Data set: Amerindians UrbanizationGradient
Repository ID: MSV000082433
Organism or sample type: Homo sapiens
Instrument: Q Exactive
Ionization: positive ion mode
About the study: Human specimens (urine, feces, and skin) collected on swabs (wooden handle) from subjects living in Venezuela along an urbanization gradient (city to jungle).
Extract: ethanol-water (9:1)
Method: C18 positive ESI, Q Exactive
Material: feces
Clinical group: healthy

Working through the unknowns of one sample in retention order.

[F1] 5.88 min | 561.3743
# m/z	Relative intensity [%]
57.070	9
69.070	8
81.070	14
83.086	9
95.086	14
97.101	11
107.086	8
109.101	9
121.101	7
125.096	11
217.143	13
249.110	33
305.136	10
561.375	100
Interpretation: Low-mass fragments fit 109.101 C8H13+, 107.086 C8H11+, 97.101 C7H13+, 95.086 C7H11+, 83.086 C6H11+, 81.070 C6H9+, 69.070 C5H9+, 57.070 C4H9+. Ranked ion formulas (unconfirmed): C28H53N2O9+, score 0.32.

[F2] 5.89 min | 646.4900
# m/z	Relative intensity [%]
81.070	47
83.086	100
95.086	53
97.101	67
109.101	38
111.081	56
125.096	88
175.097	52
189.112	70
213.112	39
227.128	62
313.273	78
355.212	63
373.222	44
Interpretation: Tentative composition C35H68NO9+.
Annotated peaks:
  373.222 = C19H33O7+
  355.212 = C19H31O6+
  313.273 = C19H37O3+
  227.128 = C12H19O4+
  213.112 = C11H17O4+
  189.112 = C9H17O4+
  175.097 = C8H15O4+
  111.081 = C7H11O+
  109.101 = C8H13+
  97.101 = C7H13+
  95.086 = C7H11+
  83.086 = C6H11+
  81.070 = C6H9+

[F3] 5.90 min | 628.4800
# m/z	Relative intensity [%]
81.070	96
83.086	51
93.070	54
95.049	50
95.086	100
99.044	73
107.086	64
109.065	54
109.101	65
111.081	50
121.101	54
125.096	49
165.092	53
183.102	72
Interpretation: Tentative composition C35H66NO8+.
Annotated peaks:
  183.102 = C10H15O3+
  165.092 = C10H13O2+
  111.081 = C7H11O+
  109.101 = C8H13+
  109.065 = C7H9O+
  107.086 = C8H11+
  99.044 = C5H7O2+
  95.086 = C7H11+
  95.049 = C6H7O+
  93.070 = C7H9+
  83.086 = C6H11+
  81.070 = C6H9+

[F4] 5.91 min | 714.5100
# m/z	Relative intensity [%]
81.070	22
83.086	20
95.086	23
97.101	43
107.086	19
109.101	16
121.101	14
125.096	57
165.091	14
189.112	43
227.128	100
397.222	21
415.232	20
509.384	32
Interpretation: Tentative composition C39H72NO10+.
Annotated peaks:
  509.384 = C30H53O6+
  415.232 = C21H35O8+
  397.222 = C21H33O7+
  227.128 = C12H19O4+
  189.112 = C9H17O4+
  165.091 = C10H13O2+
  109.101 = C8H13+
  107.086 = C8H11+
  97.101 = C7H13+
  95.086 = C7H11+
  83.086 = C6H11+
  81.070 = C6H9+

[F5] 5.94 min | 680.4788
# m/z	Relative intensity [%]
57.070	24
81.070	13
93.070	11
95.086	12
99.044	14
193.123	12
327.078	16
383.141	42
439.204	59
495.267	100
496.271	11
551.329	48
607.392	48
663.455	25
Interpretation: Likely Tris(2,4-di-tert-butylphenyl)phosphate, CC(C)(C)c1ccc(OP(=O)(Oc2ccc(C(C)(C)C)cc2C(C)(C)C)Oc2ccc(C(C)(C)C)cc2C(C)(C)C)c(C(C)(C)C)c1 (C42H63O4P, [M+NH4]+). Class: Organic phosphoric acids and derivatives.
Annotated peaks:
  663.455 = C42H64O4P+ (loss of NH3)
  607.392 = C38H56O4P+ (loss of C4H11N)
  551.329 = C34H48O4P+
  495.267 = C30H40O4P+
  439.204 = C26H32O4P+
  383.141 = C22H24O4P+
  327.078 = C18H16O4P+
  95.086 = C7H11+
  93.070 = C7H9+
  81.070 = C6H9+
  57.070 = C4H9+ from *C(C)(C)C
Possible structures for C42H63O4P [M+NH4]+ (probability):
  Tris(2,4-di-tert-butylphenyl)phosphate, CC(C)(C)c1ccc(OP(=O)(Oc2ccc(C(C)(C)C)cc2C(C)(C)C)Oc2ccc(C(C)(C)C)cc2C(C)(C)C)c(C(C)(C)C)c1: 79%
  none of these: 21%

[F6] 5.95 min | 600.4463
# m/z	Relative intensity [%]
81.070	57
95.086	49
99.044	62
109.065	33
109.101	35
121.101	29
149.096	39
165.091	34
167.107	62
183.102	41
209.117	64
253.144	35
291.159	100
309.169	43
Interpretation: C33H62NO8+; most likely C33H58O8 as [M+NH4]+. No structure assigned. A better scan would help confirm this.
Annotated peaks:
  309.169 = C17H25O5+
  291.159 = C17H23O4+
  253.144 = C14H21O4+
  209.117 = C12H17O3+
  183.102 = C10H15O3+
  167.107 = C10H15O2+
  165.091 = C10H13O2+
  149.096 = C10H13O+
  109.101 = C8H13+
  109.065 = C7H9O+
  99.044 = C5H7O2+
  95.086 = C7H11+
  81.070 = C6H9+

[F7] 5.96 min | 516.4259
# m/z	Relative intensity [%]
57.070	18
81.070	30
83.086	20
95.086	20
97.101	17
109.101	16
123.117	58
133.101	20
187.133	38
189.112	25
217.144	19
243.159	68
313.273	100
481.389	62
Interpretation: Tentative composition C29H58NO6+.
Annotated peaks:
  481.389 = C29H53O5+ (loss of H2O + NH3)
  313.273 = C19H37O3+
  243.159 = C13H23O4+
  217.144 = C11H21O4+
  189.112 = C9H17O4+
  187.133 = C10H19O3+
  123.117 = C9H15+
  109.101 = C8H13+
  97.101 = C7H13+
  95.086 = C7H11+
  83.086 = C6H11+
  81.070 = C6H9+
  57.070 = C4H9+

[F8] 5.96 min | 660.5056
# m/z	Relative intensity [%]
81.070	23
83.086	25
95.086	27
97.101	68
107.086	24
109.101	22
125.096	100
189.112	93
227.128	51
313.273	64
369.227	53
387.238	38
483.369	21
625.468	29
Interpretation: Tentative composition C36H70NO9+.
Annotated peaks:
  625.468 = C36H65O8+ (loss of H2O + NH3)
  483.369 = C28H51O6+
  387.238 = C20H35O7+
  313.273 = C19H37O3+
  227.128 = C12H19O4+
  189.112 = C9H17O4+
  109.101 = C8H13+
  107.086 = C8H11+
  97.101 = C7H13+
  95.086 = C7H11+
  83.086 = C6H11+
  81.070 = C6H9+

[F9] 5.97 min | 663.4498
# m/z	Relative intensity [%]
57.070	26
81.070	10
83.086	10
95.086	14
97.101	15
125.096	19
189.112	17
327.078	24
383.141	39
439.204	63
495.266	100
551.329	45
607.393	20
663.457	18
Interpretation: Likely Tris(2,4-di-tert-butylphenyl)phosphate, CC(C)(C)c1ccc(OP(=O)(Oc2ccc(C(C)(C)C)cc2C(C)(C)C)Oc2ccc(C(C)(C)C)cc2C(C)(C)C)c(C(C)(C)C)c1 (C42H63O4P, [M+H]+). A better scan would help confirm this.
Annotated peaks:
  663.457 = C42H64O4P+ (precursor)
  607.393 = C38H56O4P+ (loss of C4H8)
  551.329 = C34H48O4P+
  495.266 = C30H40O4P+
  439.204 = C26H32O4P+
  383.141 = C22H24O4P+
  327.078 = C18H16O4P+
  97.101 = C7H13+
  95.086 = C7H11+
  83.086 = C6H11+
  81.070 = C6H9+
  57.070 = C4H9+ from *C(C)(C)C
Possible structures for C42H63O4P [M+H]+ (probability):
  Tris(2,4-di-tert-butylphenyl)phosphate, CC(C)(C)c1ccc(OP(=O)(Oc2ccc(C(C)(C)C)cc2C(C)(C)C)Oc2ccc(C(C)(C)C)cc2C(C)(C)C)c(C(C)(C)C)c1: 74%
  none of these: 26%

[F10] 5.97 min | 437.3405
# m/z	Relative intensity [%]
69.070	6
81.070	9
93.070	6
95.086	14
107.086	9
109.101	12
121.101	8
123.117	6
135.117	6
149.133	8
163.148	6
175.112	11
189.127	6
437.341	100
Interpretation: Composition C30H45O2+; not identified further. A better scan would help confirm this.
Annotated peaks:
  437.341 = C30H45O2+ (precursor)
  189.127 = C13H17O+
  175.112 = C12H15O+
  163.148 = C12H19+
  149.133 = C11H17+
  123.117 = C9H15+
  109.101 = C8H13+
  107.086 = C8H11+
  95.086 = C7H11+
  93.070 = C7H9+
  81.070 = C6H9+
  69.070 = C5H9+

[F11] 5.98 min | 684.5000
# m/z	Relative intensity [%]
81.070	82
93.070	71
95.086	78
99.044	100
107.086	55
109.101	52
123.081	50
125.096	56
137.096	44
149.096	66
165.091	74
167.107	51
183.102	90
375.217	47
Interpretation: Tentative composition C38H70NO9+. Another ion of the same compound would help confirm this.
Annotated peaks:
  375.217 = C22H31O5+
  183.102 = C10H15O3+
  167.107 = C10H15O2+
  165.091 = C10H13O2+
  149.096 = C10H13O+
  137.096 = C9H13O+
  109.101 = C8H13+
  107.086 = C8H11+
  99.044 = C5H7O2+
  95.086 = C7H11+
  93.070 = C7H9+
  81.070 = C6H9+

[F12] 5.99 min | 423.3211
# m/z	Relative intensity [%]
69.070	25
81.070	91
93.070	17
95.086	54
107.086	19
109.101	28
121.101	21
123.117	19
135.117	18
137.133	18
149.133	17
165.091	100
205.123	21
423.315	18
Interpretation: Low-mass fragments fit 149.133 C11H17+, 137.133 C10H17+, 123.117 C9H15+, 109.101 C8H13+, 107.086 C8H11+, 95.086 C7H11+, 93.070 C7H9+, 81.070 C6H9+, 69.070 C5H9+.

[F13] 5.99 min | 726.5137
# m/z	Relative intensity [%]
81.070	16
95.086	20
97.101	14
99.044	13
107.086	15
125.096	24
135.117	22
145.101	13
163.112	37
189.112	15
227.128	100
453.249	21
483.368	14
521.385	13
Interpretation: C40H72NO10+; most likely C40H68O10 as [M+NH4]+. No structure assigned.
Annotated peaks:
  521.385 = C31H53O6+
  483.368 = C28H51O6+
  453.249 = C24H37O8+
  227.128 = C12H19O4+
  189.112 = C9H17O4+
  163.112 = C11H15O+
  145.101 = C11H13+
  107.086 = C8H11+
  99.044 = C5H7O2+
  97.101 = C7H13+
  95.086 = C7H11+
  81.070 = C6H9+

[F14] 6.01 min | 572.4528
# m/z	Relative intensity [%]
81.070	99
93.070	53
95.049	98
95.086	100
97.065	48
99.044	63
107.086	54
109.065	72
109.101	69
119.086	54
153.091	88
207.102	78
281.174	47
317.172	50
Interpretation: C32H62NO7+; most likely C32H58O7 as [M+NH4]+. No structure assigned.
Annotated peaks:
  281.174 = C16H25O4+
  207.102 = C12H15O3+
  153.091 = C9H13O2+
  119.086 = C9H11+
  109.101 = C8H13+
  109.065 = C7H9O+
  107.086 = C8H11+
  99.044 = C5H7O2+
  97.065 = C6H9O+
  95.086 = C7H11+
  95.049 = C6H7O+
  93.070 = C7H9+
  81.070 = C6H9+

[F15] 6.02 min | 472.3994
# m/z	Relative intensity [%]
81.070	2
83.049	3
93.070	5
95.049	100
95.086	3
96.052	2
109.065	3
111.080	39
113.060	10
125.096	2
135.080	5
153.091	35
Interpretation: Tentative composition C27H54NO5+. A better scan would help confirm this.
Annotated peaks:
  153.091 = C9H13O2+
  135.080 = C9H11O+
  113.060 = C6H9O2+
  111.080 = C7H11O+
  95.049 = C6H7O+
  93.070 = C7H9+

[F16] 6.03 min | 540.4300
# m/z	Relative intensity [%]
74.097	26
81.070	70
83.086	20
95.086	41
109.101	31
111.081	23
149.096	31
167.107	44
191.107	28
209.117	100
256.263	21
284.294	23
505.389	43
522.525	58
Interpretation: Low-mass fragments fit 149.096 C10H13O+, 109.101 C8H13+, 95.086 C7H11+, 83.086 C6H11+, 81.070 C6H9+, 74.097 C4H12N+.

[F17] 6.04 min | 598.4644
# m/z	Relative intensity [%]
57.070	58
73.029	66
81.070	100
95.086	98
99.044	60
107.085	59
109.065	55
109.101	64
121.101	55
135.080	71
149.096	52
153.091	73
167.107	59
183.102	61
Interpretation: Low-mass fragments fit 149.096 C10H13O+, 109.101 C8H13+, 107.085 C8H11+, 95.086 C7H11+, 81.070 C6H9+, 73.029 C3H5O2+, 57.070 C4H9+. Ranked ion formulas (unconfirmed): C34H64NO7+, score 0.26.

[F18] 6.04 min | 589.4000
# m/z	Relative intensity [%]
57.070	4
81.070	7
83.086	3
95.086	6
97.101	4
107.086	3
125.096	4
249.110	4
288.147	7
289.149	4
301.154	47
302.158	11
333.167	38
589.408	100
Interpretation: Low-mass fragments fit 107.086 C8H11+, 97.101 C7H13+, 95.086 C7H11+, 83.086 C6H11+, 81.070 C6H9+, 57.070 C4H9+.

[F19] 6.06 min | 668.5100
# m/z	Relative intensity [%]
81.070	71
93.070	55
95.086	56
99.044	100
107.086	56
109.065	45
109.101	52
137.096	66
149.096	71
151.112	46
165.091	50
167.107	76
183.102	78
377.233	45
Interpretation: C38H70NO8+; most likely C38H66O8 as [M+NH4]+. No structure assigned.
Annotated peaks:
  183.102 = C10H15O3+
  167.107 = C10H15O2+
  165.091 = C10H13O2+
  151.112 = C10H15O+
  149.096 = C10H13O+
  137.096 = C9H13O+
  109.101 = C8H13+
  109.065 = C7H9O+
  107.086 = C8H11+
  99.044 = C5H7O2+
  95.086 = C7H11+
  93.070 = C7H9+
  81.070 = C6H9+

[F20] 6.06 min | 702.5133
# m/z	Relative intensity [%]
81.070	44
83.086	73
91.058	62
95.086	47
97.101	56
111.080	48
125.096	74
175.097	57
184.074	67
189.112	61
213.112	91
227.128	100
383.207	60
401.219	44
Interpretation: Low-mass fragments fit 97.101 C7H13+, 95.086 C7H11+, 83.086 C6H11+, 81.070 C6H9+.

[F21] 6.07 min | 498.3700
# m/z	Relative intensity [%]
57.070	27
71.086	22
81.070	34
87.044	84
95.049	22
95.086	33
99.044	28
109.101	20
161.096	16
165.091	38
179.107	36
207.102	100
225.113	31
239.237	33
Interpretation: Low-mass fragments fit 109.101 C8H13+, 95.086 C7H11+, 87.044 C4H7O2+, 81.070 C6H9+, 71.086 C5H11+, 57.070 C4H9+. Ranked ion formulas (unconfirmed): C28H53NO4P+, score 0.28; C30H48N3O3+, score 0.09.

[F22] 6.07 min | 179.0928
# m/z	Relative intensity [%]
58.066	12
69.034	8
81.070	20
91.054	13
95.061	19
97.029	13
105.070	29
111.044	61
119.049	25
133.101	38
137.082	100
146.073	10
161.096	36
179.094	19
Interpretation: Tentative composition C8H11N4O+.

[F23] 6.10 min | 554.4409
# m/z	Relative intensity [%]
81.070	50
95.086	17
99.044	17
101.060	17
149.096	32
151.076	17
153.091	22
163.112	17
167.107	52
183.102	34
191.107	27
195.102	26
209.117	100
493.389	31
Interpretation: Tentative composition C32H60NO6+. Another ion of the same compound would help confirm this.
Annotated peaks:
  493.389 = C30H53O5+ (loss of C2H7NO)
  209.117 = C12H17O3+
  195.102 = C11H15O3+
  191.107 = C12H15O2+
  183.102 = C10H15O3+
  167.107 = C10H15O2+
  163.112 = C11H15O+
  153.091 = C9H13O2+
  151.076 = C9H11O2+
  149.096 = C10H13O+
  101.060 = C5H9O2+
  99.044 = C5H7O2+
  95.086 = C7H11+
  81.070 = C6H9+

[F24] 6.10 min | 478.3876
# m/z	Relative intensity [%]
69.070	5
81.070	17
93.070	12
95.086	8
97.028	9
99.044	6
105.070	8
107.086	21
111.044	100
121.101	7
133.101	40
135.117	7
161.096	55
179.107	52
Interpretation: C29H52NO4+; most likely C29H48O4 as [M+NH4]+. No structure assigned. A better scan would help confirm this.
Annotated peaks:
  179.107 = C11H15O2+
  161.096 = C11H13O+
  111.044 = C6H7O2+
  107.086 = C8H11+
  105.070 = C8H9+
  99.044 = C5H7O2+
  97.028 = C5H5O2+
  95.086 = C7H11+
  93.070 = C7H9+
  81.070 = C6H9+
  69.070 = C5H9+

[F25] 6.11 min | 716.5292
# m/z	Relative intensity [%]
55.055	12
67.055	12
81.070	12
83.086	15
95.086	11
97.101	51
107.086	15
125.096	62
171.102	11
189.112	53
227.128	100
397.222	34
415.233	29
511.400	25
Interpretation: Tentative composition C39H74NO10+.
Annotated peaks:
  511.400 = C30H55O6+
  415.233 = C21H35O8+
  227.128 = C12H19O4+
  189.112 = C9H17O4+
  171.102 = C9H15O3+
  107.086 = C8H11+
  97.101 = C7H13+
  95.086 = C7H11+
  83.086 = C6H11+
  81.070 = C6H9+
  67.055 = C5H7+
  55.055 = C4H7+

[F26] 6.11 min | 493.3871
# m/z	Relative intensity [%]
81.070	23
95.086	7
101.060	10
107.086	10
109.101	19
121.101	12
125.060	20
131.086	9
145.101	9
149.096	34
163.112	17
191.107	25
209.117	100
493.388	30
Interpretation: Tentative composition C30H53O5+. Another ion of the same compound would help confirm this.
Annotated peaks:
  493.388 = C30H53O5+ (precursor)
  209.117 = C12H17O3+
  191.107 = C12H15O2+
  163.112 = C11H15O+
  149.096 = C10H13O+
  145.101 = C11H13+
  131.086 = C10H11+
  125.060 = C7H9O2+
  109.101 = C8H13+
  107.086 = C8H11+
  101.060 = C5H9O2+
  95.086 = C7H11+
  81.070 = C6H9+

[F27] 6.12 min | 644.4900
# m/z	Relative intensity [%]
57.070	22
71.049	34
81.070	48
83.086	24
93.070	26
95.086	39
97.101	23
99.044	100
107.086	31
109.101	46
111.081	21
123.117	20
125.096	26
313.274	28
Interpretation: Ranked ion formulas (unconfirmed): C39H66NO6+, score 0.53. If right, neutral C39H62O6, [M+NH4]+. If C39H66NO6+: fragments: 313.274 C19H37O3+, 123.117 C9H15+, 111.081 C7H11O+, 109.101 C8H13+, 107.086 C8H11+, 99.044 C5H7O2+, 97.101 C7H13+, 95.086 C7H11+, 93.070 C7H9+, 83.086 C6H11+, 81.070 C6H9+, 71.049 C4H7O+, 57.070 C4H9+.

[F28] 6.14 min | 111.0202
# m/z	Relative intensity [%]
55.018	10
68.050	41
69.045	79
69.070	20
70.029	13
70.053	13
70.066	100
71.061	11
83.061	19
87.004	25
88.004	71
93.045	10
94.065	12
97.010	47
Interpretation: Low-mass fragments fit 55.018 C3H3O+.

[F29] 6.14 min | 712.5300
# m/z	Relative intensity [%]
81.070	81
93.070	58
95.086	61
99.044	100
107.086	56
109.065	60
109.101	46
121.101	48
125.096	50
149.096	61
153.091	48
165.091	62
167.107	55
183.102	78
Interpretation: Low-mass fragments fit 149.096 C10H13O+, 109.101 C8H13+, 107.086 C8H11+, 99.044 C5H7O2+, 95.086 C7H11+, 93.070 C7H9+, 81.070 C6H9+. Ranked ion formulas (unconfirmed): C40H75NO7P+, score 0.40; C47H70NO4+, score 0.21.
